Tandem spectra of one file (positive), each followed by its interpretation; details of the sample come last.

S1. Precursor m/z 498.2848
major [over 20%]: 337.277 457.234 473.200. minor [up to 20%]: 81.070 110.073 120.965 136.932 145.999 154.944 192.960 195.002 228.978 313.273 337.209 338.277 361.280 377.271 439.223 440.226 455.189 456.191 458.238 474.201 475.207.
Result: Tentative composition C22H45NO9P+. Some main peaks are unassigned, so the spectrum may be mixed. Observed at 6.3 min.

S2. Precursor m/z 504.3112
major [over 20%]: 120.967 164.008 339.291 [C21H39O3+] 340.295 363.292 [C23H39O3+] 459.250 [C23H40O7P+]. minor [up to 20%]: 83.087 [C6H11+] 93.069 [C7H9+] 98.985 [H4O4P+] 105.069 [C8H9+] 107.088 111.121 121.100 [C9H13+] 123.118 [C9H15+] 135.117 [C10H15+] 149.137 163.148 [C12H19+] 175.149 [C13H19+] 184.074 [C5H15NO4P+] 332.294 [C22H38NO+] 361.276 [C23H37O3+] 364.294 460.252 467.297 475.214 476.215 502.291.
Result: Tentative composition C25H47NO7P+. Estimated probability 0.66. Observed at 6.5 min.

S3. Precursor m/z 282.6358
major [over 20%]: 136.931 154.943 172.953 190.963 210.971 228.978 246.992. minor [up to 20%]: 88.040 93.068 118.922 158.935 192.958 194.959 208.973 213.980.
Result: Reads as inorganic or metal-containing ion. Estimated probability 0.80. Observed at 6.9 min.

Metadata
Species: Mus musculus
Mass spectrometer: impact
Method: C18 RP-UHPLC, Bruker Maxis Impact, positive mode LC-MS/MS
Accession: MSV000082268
